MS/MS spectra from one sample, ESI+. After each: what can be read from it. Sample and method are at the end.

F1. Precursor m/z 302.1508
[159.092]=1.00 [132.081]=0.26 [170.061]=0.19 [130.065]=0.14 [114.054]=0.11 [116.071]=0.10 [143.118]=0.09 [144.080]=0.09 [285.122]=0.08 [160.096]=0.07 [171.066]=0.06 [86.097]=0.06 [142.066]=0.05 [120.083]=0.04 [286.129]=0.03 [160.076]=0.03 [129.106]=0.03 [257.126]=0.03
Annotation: Likely trp-pro, NC(Cc1c[nH]c2ccccc12)C(=O)N1CCCC1C(=O)O or a close isomer (C16H19N3O3, [M+H]+). Class: Carboxylic acids and derivatives. Estimated probability 0.82. Elutes at 2.5 min.
Ranked candidates for C16H19N3O3 [M+H]+: trp-pro, NC(Cc1c[nH]c2ccccc12)C(=O)N1CCCC1C(=O)O 82%; something else 18%
Peaks: m/z 285.122 C16H17N2O3+; m/z 170.061 C11H8NO+; m/z 159.092 C10H11N2+; m/z 144.080 C10H10N+; m/z 143.118 C7H15N2O+; m/z 142.066 C10H8N+; m/z 132.081 C9H10N+; m/z 130.065 C9H8N+; m/z 116.071 C5H10NO2+; m/z 114.054 C5H8NO2+; m/z 86.097 C5H12N+

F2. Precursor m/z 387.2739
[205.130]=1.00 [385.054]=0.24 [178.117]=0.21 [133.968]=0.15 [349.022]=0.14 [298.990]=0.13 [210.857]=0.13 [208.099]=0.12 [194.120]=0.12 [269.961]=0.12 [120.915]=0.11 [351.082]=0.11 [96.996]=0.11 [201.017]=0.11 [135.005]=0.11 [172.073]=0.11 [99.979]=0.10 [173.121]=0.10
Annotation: Composition C20H36N4NaO2+; not identified further. A better scan would help confirm this. Much of the strong signal is not assigned to this ion. Elutes at 3.4 min.

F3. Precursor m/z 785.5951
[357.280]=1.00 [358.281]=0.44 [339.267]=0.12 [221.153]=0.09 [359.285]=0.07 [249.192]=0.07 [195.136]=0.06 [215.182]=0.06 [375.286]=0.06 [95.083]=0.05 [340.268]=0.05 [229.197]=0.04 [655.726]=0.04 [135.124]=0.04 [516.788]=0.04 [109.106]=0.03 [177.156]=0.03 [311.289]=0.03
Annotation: Composition C48H81O8+; not identified further. A better scan would help confirm this. Estimated probability 0.96. Elutes at 5.9 min.
Ranked candidates for C24H40O4 [2M+H]+: Hyodeoxycholic acid, CC(CCC(=O)O)C1CCC2C3CC(O)C4CC(O)CCC4(C)C3CCC12C 30%; ChenoDeoxyCholic acid, CC(CCC(=O)O)C1CCC2C3C(O)CC4CC(O)CCC4(C)C3CCC12C 11%; CC(CCC(=O)O)C1CCC2C3CCC4CC(O)CCC4(C)C3C(O)CC12C 3%; something else 56%
Peaks: m/z 357.280 C24H37O2+; m/z 339.267 C24H35O+; m/z 221.153 C14H21O2+

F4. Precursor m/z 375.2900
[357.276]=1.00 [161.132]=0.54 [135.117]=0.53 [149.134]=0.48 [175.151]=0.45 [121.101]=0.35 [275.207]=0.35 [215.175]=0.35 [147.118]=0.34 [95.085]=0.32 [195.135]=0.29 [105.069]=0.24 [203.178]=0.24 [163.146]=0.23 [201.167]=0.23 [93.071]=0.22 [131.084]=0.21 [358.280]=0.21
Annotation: Composition C24H39O3+; not identified further. Elutes at 5.8 min.

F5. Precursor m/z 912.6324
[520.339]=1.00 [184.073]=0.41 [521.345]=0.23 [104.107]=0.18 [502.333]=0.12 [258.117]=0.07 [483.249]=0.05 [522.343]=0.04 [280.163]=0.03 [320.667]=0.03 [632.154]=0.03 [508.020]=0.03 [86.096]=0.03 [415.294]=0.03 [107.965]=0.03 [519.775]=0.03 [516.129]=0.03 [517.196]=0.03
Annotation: Best ion formula, uncertain: C50H91NO11P+. A better scan would help confirm this. Estimated probability 0.73. Elutes at 6.1 min.
Peaks: m/z 520.339 C26H51NO7P+; m/z 483.249 C25H40O7P+; m/z 184.073 C5H15NO4P+; m/z 104.107 C5H14NO+

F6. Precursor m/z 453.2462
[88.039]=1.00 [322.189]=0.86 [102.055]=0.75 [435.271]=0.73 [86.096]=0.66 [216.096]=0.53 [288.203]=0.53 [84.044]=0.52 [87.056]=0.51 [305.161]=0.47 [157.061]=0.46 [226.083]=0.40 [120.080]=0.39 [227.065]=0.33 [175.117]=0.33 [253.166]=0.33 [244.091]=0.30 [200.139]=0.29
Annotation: Fragments with one fitting formula: 120.080 C8H10N+, 102.055 C4H8NO2+, 88.039 C3H6NO2+, 87.056 C3H7N2O+, 86.096 C5H12N+, 84.044 C4H6NO+. Elutes at 2.6 min.

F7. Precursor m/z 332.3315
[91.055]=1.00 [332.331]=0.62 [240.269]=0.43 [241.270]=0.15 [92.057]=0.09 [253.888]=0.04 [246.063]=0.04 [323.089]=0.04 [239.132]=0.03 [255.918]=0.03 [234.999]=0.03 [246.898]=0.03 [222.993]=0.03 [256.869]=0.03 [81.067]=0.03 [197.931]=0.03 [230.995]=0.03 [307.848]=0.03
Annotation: [M]+ of C23H42N; a weak lead is Benzyl-dimethyl-tetradecylammonium, CCCCCCCCCCCCCC[N+](C)(C)Cc1ccccc1 or something close to it. A better scan would help confirm this. Estimated probability 0.59. Elutes at 6.2 min.
Ranked candidates for C23H42N [M]+: Benzyl-dimethyl-tetradecylammonium, CCCCCCCCCCCCCC[N+](C)(C)Cc1ccccc1 59%; benzyl-ethyl-methyl-tridecylazanium, CCCCCCCCCCCCC[N+](C)(CC)Cc1ccccc1 4%; something else 37%
Peaks: m/z 332.331 C23H42N+ (precursor); m/z 240.269 C16H34N+; m/z 91.055 C7H7+

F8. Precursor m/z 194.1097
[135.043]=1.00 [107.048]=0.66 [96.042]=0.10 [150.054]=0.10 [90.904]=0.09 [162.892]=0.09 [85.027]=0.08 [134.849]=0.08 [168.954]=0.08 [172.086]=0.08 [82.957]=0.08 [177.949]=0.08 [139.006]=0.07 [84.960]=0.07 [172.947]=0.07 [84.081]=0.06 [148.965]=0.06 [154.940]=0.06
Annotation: No annotation. Elutes at 4.8 min.

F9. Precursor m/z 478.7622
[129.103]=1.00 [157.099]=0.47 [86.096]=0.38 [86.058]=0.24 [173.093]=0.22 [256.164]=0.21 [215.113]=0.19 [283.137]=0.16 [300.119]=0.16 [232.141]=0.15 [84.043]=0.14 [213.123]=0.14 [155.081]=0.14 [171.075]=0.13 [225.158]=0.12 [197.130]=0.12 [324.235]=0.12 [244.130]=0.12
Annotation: Fragments with one fitting formula: 129.103 C6H13N2O+, 86.096 C5H12N+. Elutes at 2.4 min.

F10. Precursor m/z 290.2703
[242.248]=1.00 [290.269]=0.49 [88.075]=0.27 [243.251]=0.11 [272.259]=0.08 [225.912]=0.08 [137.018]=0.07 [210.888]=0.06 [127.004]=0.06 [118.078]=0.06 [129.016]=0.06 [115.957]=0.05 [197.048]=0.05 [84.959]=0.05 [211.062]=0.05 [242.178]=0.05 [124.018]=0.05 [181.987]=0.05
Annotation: Composition C16H36NO3+; not identified further. A better scan would help confirm this. Estimated probability 0.94. Elutes at 4.5 min.
Peaks: m/z 290.269 C16H36NO3+ (precursor); m/z 272.259 C16H34NO2+; m/z 242.248 C15H32NO+; m/z 88.075 C4H10NO+

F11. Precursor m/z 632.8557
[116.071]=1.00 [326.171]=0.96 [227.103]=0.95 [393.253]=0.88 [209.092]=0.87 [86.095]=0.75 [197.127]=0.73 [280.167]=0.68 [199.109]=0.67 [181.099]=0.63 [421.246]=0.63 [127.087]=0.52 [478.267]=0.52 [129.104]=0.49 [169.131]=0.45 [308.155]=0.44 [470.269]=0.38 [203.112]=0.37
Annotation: Fragments with one fitting formula: 127.087 C6H11N2O+, 116.071 C5H10NO2+. Elutes at 2.7 min.

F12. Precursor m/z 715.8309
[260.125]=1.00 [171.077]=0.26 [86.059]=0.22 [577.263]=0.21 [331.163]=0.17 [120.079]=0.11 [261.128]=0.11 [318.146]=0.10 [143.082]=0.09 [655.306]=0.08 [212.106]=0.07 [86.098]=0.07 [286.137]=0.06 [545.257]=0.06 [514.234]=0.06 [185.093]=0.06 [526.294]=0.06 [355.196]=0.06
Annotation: Fragments with one fitting formula: 143.082 C6H11N2O2+, 86.059 C4H8NO+. Elutes at 2.5 min.

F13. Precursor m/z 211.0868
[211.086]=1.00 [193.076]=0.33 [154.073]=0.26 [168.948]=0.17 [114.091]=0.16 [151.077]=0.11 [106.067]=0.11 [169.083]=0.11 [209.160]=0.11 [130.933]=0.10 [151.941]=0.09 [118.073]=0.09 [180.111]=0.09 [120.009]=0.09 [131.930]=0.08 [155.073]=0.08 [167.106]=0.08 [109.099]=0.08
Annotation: Likely formula C13H10N2O ([M+H]+, ion C13H11N2O+). Elutes at 4.4 min.

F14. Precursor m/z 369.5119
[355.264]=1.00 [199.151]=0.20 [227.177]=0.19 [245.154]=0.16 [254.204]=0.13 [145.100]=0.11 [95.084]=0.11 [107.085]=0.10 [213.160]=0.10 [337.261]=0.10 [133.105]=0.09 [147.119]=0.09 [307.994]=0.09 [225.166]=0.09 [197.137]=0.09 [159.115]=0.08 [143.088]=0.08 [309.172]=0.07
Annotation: Fragments with one fitting formula: 145.100 C11H13+, 107.085 C8H11+. Elutes at 5.0 min.

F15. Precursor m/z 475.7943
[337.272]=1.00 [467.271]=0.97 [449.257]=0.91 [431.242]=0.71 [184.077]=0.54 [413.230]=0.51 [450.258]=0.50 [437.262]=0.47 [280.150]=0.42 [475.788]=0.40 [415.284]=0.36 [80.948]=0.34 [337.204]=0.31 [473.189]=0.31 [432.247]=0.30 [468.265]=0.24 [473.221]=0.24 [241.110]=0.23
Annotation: No annotation. Elutes at 6.0 min.

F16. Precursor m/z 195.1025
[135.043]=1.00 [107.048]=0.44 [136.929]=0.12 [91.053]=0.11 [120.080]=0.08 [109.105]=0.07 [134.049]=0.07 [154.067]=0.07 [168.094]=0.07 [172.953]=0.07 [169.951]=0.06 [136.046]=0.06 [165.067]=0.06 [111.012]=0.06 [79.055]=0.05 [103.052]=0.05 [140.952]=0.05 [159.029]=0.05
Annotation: Likely formula C11H14O3 ([M+H]+, ion C11H15O3+). A better scan would help confirm this. Estimated probability 0.72. Elutes at 4.5 min.
Peaks: m/z 135.043 C8H7O2+; m/z 107.048 C7H7O+; m/z 91.053 C7H7+; m/z 79.055 C6H7+

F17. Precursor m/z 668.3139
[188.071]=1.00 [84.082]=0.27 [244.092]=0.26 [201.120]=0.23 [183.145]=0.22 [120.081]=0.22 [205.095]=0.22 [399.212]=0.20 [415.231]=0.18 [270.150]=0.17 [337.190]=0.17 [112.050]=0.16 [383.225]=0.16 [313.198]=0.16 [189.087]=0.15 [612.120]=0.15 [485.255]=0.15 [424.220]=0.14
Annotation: Fragments with one fitting formula: 120.081 C8H10N+, 112.050 C4H6N3O+. Elutes at 2.7 min.

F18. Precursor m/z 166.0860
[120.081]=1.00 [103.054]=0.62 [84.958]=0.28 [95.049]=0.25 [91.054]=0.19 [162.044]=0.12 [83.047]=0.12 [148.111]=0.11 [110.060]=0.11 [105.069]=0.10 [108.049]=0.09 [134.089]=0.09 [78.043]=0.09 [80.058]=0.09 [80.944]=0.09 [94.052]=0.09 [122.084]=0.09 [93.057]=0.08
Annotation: Likely formula C9H11NO2 ([M+H]+, ion C9H12NO2+). Estimated probability 0.82. Elutes at 2.7 min.
Peaks: m/z 120.081 C8H10N+; m/z 110.060 C6H8NO+; m/z 105.069 C8H9+; m/z 103.054 C8H7+; m/z 95.049 C6H7O+; m/z 91.054 C7H7+

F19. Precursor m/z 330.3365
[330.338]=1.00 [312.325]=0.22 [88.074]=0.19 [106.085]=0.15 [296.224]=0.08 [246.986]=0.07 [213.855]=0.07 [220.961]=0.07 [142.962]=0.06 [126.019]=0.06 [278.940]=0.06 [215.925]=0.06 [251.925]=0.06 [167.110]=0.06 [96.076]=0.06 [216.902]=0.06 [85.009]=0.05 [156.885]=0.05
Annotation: Composition C20H44NO2+; not identified further. Elutes at 5.8 min.

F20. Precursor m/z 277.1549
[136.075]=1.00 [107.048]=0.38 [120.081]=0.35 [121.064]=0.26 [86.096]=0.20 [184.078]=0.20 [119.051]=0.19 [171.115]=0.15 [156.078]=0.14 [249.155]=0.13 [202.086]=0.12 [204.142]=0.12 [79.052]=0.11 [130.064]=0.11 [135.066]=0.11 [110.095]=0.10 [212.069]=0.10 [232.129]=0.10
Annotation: Likely formula C15H20N2O3 ([M+H]+, ion C15H21N2O3+). Estimated probability 0.84. Elutes at 2.6 min.
Ranked candidates for C15H20N2O3 [M+H]+: CCC(C)C1NC(=O)C(Cc2ccc(O)cc2)NC1=O 14%; Cyclo(Tyr-Leu), CC(C)CC1NC(=O)C(Cc2ccc(O)cc2)NC1=O 14%; something else 72%
Peaks: m/z 202.086 C12H12NO2+; m/z 136.075 C8H10NO+; m/z 121.064 C8H9O+; m/z 120.081 C8H10N+; m/z 86.096 C5H12N+

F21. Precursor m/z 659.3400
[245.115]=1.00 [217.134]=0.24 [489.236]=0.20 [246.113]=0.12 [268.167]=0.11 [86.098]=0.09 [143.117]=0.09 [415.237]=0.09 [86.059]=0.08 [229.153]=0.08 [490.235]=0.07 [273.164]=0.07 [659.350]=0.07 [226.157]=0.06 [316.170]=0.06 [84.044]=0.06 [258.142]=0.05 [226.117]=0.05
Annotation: Best ion formula, uncertain: C32H47N6O9+. Estimated probability 0.56. Elutes at 2.6 min.
Ranked candidates for C32H46N6O9 [M+H]+: CC(NC(=O)C(N)C(C)C)C(=O)N1CCCC1C(=O)NC(Cc1ccccc1)C(=O)N1CCCC1C(=O)NC(CCC(=O)O)C(=O)O 35%; something else 65%
Peaks: m/z 415.237 C27H31N2O2+; m/z 273.164 C21H21+; m/z 258.142 C6H20N5O6+; m/z 246.113 C14H16NO3+; m/z 245.115 C11H13N6O+; m/z 217.134 C13H17N2O+; m/z 84.044 C4H6NO+

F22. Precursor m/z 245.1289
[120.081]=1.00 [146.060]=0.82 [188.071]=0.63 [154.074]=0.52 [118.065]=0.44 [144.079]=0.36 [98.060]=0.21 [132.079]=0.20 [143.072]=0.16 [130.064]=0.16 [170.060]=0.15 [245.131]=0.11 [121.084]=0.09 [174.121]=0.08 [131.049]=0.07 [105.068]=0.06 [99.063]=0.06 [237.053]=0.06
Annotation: Likely cyclo(L-Phe-D-Pro), O=C1NC(Cc2ccccc2)C(=O)N2CCCC12 or a close isomer (C14H16N2O2, [M+H]+). Estimated probability 0.81. Elutes at 2.8 min.
Ranked candidates for C14H16N2O2 [M+H]+: cyclo(L-Phe-D-Pro), O=C1NC(Cc2ccccc2)C(=O)N2CCCC12 81%; 3-benzyl-6-propan-2-ylidenepiperazine-2,5-dione, CC(C)=C1NC(=O)C(Cc2ccccc2)NC1=O 3%; something else 16%
Peaks: m/z 245.131 C14H17N2O2+ (precursor); m/z 188.071 C11H10NO2+; m/z 170.060 C11H8NO+; m/z 154.074 C7H10N2O2+•; m/z 146.060 C9H8NO+; m/z 143.072 C10H9N+•; m/z 131.049 C9H7O+; m/z 120.081 C8H10N+; m/z 118.065 C8H8N+; m/z 98.060 C5H8NO+

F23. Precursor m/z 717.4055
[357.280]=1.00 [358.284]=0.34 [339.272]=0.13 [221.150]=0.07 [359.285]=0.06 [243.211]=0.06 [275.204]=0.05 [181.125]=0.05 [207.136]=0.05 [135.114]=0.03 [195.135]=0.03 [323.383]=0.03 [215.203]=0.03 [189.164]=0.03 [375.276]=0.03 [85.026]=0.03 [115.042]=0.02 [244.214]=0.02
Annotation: Composition C36H61O14+; not identified further. A better scan would help confirm this. Estimated probability 0.96. Elutes at 4.7 min.
Peaks: m/z 357.280 C24H37O2+; m/z 243.211 C18H27+

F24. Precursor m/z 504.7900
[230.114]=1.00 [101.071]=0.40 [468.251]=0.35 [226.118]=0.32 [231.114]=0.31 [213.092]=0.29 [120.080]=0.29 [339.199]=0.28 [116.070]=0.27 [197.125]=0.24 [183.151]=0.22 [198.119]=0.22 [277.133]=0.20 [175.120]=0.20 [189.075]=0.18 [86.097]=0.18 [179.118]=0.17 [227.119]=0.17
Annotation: Fragments with one fitting formula: 120.080 C8H10N+, 116.070 C5H10NO2+, 101.071 C4H9N2O+, 86.097 C5H12N+. Elutes at 2.7 min.

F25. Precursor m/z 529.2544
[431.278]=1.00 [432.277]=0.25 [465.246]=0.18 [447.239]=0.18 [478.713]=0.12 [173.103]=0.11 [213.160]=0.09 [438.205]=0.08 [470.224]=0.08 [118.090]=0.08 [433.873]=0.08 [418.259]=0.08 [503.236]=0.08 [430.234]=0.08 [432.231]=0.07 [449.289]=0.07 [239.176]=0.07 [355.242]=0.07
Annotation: Precursor loses H3PO4 to 431.278. Fragments with one fitting formula: 173.103 C6H13N4O2+. Elutes at 5.0 min.

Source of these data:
Organism: Gardnerella vaginalis
Instrument: maXis
Study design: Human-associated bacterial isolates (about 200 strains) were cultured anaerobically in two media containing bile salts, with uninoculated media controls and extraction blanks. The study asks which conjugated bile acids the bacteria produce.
Medium: fecal culture medium with bile salts
Extract: methanol
Time: 72 h anaerobic incubation
Strain: Gardnerella vaginalis JCP7672
Material: bacterial culture
Method: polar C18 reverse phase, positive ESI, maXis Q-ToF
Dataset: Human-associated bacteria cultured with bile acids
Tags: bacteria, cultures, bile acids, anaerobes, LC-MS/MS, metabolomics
